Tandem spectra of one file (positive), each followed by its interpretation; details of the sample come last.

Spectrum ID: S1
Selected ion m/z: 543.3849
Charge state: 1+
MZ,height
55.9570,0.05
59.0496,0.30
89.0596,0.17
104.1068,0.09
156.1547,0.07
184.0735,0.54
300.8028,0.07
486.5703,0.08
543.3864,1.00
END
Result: Low-mass fragments fit 104.1068 C5H14NO+, 89.0596 C4H9O2+, 59.0496 C3H7O+. Often a marker: 104.1068 (choline), 89.0596 (polyethylene glycol unit); isomers are possible. Formula: undetermined. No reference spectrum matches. Retention 5.6 min.

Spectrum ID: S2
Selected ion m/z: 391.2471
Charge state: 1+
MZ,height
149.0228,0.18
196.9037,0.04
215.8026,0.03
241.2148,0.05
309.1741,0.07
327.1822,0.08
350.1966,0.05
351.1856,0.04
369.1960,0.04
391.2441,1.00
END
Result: Formula: undetermined. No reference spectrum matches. Retention 7.2 min.

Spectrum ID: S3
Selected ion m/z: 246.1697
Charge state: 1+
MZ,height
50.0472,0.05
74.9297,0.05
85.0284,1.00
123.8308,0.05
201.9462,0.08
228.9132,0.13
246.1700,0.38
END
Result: Ion formula probably C12H24NO4+. Retention 1.5 min.
Peaks:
m/z 85.0284 C4H5O2+
m/z 246.1700 C12H24NO4+ (precursor)

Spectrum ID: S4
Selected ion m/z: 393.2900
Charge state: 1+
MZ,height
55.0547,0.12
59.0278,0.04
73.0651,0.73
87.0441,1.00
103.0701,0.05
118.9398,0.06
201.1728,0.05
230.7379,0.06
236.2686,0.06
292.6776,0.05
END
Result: Low-mass fragments fit 87.0441 C4H7O2+, 73.0651 C4H9O+, 55.0547 C4H7+. Formula: undetermined. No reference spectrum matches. Retention 4.3 min.

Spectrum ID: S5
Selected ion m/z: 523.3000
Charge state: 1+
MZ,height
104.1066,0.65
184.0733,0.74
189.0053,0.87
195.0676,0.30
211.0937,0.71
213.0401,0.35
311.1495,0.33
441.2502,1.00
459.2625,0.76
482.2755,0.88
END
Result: Low-mass fragments fit 104.1066 C5H14NO+. Often a marker: 104.1066 (choline); isomers are possible. Formula: undetermined. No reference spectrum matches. Retention 8.2 min.

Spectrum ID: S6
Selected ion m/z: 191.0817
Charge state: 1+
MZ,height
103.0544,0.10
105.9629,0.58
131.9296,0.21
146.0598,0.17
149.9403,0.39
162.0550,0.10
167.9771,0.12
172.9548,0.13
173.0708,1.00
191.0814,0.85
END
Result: Composition C10H11N2O2+; not identified further. This scan alone may not settle the call. Retention 0.5 min.

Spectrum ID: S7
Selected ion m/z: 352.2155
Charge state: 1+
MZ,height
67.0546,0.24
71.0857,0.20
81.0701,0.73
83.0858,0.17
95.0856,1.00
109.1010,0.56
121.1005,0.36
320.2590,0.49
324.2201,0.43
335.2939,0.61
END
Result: Mass differences fit CO to 324.2201. Low-mass fragments fit 109.1010 C8H13+, 95.0856 C7H11+, 83.0858 C6H11+, 81.0701 C6H9+, 71.0857 C5H11+, 67.0546 C5H7+. Formula: undetermined. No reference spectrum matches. Retention 7.4 min.

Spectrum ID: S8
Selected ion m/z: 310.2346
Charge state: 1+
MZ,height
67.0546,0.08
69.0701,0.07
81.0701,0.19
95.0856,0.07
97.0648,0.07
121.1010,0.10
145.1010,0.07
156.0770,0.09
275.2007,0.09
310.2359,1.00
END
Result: Low-mass fragments fit 97.0648 C6H9O+, 95.0856 C7H11+, 81.0701 C6H9+, 69.0701 C5H9+, 67.0546 C5H7+. Formula: undetermined. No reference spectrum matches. Retention 4.6 min.

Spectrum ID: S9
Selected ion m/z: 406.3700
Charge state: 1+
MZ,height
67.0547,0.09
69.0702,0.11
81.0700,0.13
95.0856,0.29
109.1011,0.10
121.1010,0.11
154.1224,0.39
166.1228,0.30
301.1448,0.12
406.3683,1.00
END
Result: Low-mass fragments fit 166.1228 C10H16NO+, 154.1224 C9H16NO+, 121.1010 C9H13+, 109.1011 C8H13+, 95.0856 C7H11+, 81.0700 C6H9+, 69.0702 C5H9+, 67.0547 C5H7+. Formula: undetermined. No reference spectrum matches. Retention 7.5 min.

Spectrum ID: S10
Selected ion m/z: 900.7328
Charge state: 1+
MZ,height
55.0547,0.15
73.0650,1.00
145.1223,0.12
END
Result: Low-mass fragments fit 145.1223 C8H17O2+, 73.0650 C4H9O+, 55.0547 C4H7+. Formula: undetermined. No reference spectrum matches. Retention 7.5 min.

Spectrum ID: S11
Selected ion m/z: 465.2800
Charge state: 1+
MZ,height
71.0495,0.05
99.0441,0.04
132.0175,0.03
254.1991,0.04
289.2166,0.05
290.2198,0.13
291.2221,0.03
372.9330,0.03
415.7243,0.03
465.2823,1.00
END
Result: Low-mass fragments fit 99.0441 C5H7O2+, 71.0495 C4H7O+. Ranked ion formulas (unconfirmed): C21H41N2O9+, score 0.15. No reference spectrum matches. Retention 5.7 min.

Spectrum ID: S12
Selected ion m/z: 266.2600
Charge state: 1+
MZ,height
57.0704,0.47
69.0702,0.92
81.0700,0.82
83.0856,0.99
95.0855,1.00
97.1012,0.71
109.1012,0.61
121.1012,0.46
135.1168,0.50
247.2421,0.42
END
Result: Low-mass fragments fit 135.1168 C10H15+, 121.1012 C9H13+, 109.1012 C8H13+, 97.1012 C7H13+, 95.0855 C7H11+, 83.0856 C6H11+, 81.0700 C6H9+, 69.0702 C5H9+, 57.0704 C4H9+. Formula: undetermined. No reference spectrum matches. Retention 7.9 min.

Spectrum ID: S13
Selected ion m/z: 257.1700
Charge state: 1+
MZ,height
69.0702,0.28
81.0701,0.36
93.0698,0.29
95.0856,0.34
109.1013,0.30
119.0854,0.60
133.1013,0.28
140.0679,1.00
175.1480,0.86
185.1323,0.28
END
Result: Low-mass fragments fit 109.1013 C8H13+, 95.0856 C7H11+, 93.0698 C7H9+, 81.0701 C6H9+, 69.0702 C5H9+. Formula: undetermined. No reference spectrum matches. Retention 4.9 min.

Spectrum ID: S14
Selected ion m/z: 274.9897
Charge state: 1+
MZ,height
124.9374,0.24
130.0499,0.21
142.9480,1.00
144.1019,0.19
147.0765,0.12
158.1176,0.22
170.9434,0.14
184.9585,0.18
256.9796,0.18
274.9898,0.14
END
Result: Mass differences fit H2O to 256.9796, C5H8O4 to 142.9480. Formula: undetermined. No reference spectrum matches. Retention 0.3 min.

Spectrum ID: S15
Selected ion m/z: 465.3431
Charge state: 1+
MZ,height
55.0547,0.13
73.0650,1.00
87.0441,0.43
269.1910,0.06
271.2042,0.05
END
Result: Low-mass fragments fit 87.0441 C4H7O2+, 73.0650 C4H9O+, 55.0547 C4H7+. Ranked ion formulas (unconfirmed): C25H45N4O4+, score 0.41; C24H49O8+, score 0.25. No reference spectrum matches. Retention 4.7 min.

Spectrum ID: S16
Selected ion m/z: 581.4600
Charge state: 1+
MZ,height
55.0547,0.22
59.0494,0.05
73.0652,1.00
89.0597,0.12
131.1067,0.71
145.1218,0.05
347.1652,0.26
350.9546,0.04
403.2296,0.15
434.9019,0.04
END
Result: Low-mass fragments fit 131.1067 C7H15O2+, 89.0597 C4H9O2+, 73.0652 C4H9O+, 55.0547 C4H7+. Ranked ion formulas (unconfirmed): C31H65O9+, score 0.14. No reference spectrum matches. Retention 5.5 min.

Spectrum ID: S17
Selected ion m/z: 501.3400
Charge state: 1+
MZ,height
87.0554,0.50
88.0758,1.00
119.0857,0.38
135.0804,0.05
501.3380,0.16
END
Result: Low-mass fragments fit 135.0804 C9H11O+, 119.0857 C9H11+, 88.0758 C4H10NO+, 87.0554 C3H7N2O+. Formula: undetermined. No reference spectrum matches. Retention 5.6 min.

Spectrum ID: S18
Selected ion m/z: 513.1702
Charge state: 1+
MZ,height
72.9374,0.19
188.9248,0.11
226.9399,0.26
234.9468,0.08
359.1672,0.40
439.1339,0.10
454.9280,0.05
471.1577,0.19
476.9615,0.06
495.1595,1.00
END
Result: Mass differences fit H2O to 495.1595. Formula: undetermined. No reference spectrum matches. Retention 6.0 min.

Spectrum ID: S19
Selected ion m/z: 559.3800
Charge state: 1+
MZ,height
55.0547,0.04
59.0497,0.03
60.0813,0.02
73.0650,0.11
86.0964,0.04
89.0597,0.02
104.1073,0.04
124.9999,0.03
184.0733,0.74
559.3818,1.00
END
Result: Low-mass fragments fit 86.0964 C5H12N+, 73.0650 C4H9O+, 55.0547 C4H7+. Formula: undetermined. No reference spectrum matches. Retention 5.2 min.

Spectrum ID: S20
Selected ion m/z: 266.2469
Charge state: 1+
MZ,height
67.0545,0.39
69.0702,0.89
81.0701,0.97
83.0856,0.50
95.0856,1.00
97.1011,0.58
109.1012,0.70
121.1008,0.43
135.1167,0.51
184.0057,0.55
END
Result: Tentatively the lipid FA 17:1;O amide (C17H33NO2, [M+H-H2O]+). Retention 7.2 min.
Peaks:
m/z 67.0545 C5H7+
m/z 69.0702 C5H9+
m/z 81.0701 C6H9+
m/z 83.0856 C6H11+
m/z 95.0856 C7H11+
m/z 97.1011 C7H13+
m/z 109.1012 C8H13+
m/z 121.1008 C9H13+
m/z 135.1167 C10H15+

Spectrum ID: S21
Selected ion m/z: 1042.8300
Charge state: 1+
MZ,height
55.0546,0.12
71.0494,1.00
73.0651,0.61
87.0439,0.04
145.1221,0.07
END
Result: Low-mass fragments fit 145.1221 C8H17O2+, 73.0651 C4H9O+, 71.0494 C4H7O+, 55.0546 C4H7+. Formula: undetermined. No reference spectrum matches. Retention 8.7 min.

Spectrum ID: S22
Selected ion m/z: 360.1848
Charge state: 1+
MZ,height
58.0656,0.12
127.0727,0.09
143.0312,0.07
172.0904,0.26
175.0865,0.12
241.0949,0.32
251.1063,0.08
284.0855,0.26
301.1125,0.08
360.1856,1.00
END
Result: Mass differences fit C3H9N to 301.1125. Low-mass fragments fit 58.0656 C3H8N+. Formula: undetermined. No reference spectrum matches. Retention 0.4 min.

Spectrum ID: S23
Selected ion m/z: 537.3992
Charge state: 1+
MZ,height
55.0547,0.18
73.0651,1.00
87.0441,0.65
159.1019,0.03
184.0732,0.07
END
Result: Ranked ion formulas (unconfirmed): C28H57O9+, score 0.88. The first would be C28H56O9 as [M+H]+. If C28H57O9+: fragment formulas: 87.0441 C4H7O2+, 73.0651 C4H9O+, 55.0547 C4H7+. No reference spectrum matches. Retention 5.2 min.

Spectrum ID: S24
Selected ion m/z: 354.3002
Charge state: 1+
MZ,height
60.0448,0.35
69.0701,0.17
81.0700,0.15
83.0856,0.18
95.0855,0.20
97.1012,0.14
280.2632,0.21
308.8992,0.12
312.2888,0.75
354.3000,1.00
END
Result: Likely formula C21H39NO3 ([M+H]+, ion C21H40NO3+). Likely class: Fatty Acyls. Retention 8.3 min.
Ranked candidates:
methyl 10-acetamido-9-hydroxyoctadecanoate, CCCCCCCCC(NC(C)=O)C(O)CCCCCCCC(=O)OC as [M+H-H2O]+, p=0.18
CCCCCCCCC1N=C(C)OC1CCCCCCCC(=O)OC as [M+H]+, p=0.08
methyl 8-[(2S,3R)-1-acetyl-3-octylaziridin-2-yl]octanoate, CCCCCCCCC1C(CCCCCCCC(=O)OC)N1C(C)=O as [M+H]+, p=0.07
CCCCCCCCC1OC(C)=NC1CCCCCCCC(=O)OC as [M+H]+, p=0.06
not listed, p=0.61
Peaks:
m/z 60.0448 C2H6NO+
m/z 69.0701 C5H9+
m/z 81.0700 C6H9+
m/z 83.0856 C6H11+
m/z 95.0855 C7H11+
m/z 97.1012 C7H13+
m/z 280.2632 C18H34NO+ (C3H6O2 lost)
m/z 312.2888 C19H38NO2+ (C2H2O lost)
m/z 354.3000 C21H40NO3+ (precursor)

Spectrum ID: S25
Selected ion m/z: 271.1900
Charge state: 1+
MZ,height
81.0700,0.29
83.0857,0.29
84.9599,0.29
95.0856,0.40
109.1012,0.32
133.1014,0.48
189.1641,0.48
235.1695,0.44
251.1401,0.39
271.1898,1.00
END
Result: Likely formula C15H26O4 ([M+H]+, ion C15H27O4+). Retention 5.3 min.
Peaks:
m/z 81.0700 C6H9+
m/z 83.0857 C6H11+
m/z 95.0856 C7H11+
m/z 109.1012 C8H13+
m/z 133.1014 C10H13+
m/z 189.1641 C14H21+ (CH6O4 lost)
m/z 235.1695 C15H23O2+ (2 H2O lost)
m/z 271.1898 C15H27O4+ (precursor)

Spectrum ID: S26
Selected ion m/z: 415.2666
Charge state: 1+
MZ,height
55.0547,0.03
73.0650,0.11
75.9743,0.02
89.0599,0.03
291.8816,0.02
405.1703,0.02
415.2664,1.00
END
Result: Low-mass fragments fit 89.0599 C4H9O2+, 73.0650 C4H9O+, 55.0547 C4H7+. Often a marker: 89.0599 (polyethylene glycol unit); isomers are possible. Formula: undetermined. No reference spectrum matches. Retention 4.2 min.

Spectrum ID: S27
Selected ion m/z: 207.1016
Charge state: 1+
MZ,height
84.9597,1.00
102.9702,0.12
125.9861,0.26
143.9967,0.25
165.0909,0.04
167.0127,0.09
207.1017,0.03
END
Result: Likely calcium adduct ion: CaC6H19N2O3+. Retention 4.2 min.

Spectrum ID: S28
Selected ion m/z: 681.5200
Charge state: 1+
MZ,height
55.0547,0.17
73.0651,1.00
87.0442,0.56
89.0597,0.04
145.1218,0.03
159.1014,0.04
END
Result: Low-mass fragments fit 87.0442 C4H7O2+, 73.0651 C4H9O+, 55.0547 C4H7+. Ranked ion formulas (unconfirmed): C42H69N2O5+, score 0.49. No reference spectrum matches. Retention 6.0 min.

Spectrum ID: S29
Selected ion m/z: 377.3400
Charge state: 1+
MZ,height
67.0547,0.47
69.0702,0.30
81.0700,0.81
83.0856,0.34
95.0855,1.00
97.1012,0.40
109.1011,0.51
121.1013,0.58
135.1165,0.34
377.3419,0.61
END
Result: Composition C25H45O2+; not identified further. Likely class: Fatty Acyls. Retention 8.7 min.
Peaks:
m/z 67.0547 C5H7+
m/z 69.0702 C5H9+
m/z 81.0700 C6H9+
m/z 83.0856 C6H11+
m/z 95.0855 C7H11+
m/z 97.1012 C7H13+
m/z 109.1011 C8H13+
m/z 121.1013 C9H13+
m/z 135.1165 C10H15+
m/z 377.3419 C25H45O2+ (precursor)

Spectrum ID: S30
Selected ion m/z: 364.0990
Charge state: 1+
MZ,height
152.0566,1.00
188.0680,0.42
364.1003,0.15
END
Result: Mass differences fit C6H8O6 to 188.0680. Ranked ion formulas (unconfirmed): C13H22N3O5S2+, score 0.32. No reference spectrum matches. Retention 0.5 min.

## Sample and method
Sample origin: Mus musculus
Mass spectrometer: Q Exactive
Preparation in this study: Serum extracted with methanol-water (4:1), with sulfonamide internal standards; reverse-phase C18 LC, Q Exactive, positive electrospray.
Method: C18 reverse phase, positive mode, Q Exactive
Treatment: control (no sleep deprivation)
Material: serum
Strain: C57BL/6N
Health: healthy
Extract: methanol-water (4:1)
Dataset: ONR Primary - plasma
Accession: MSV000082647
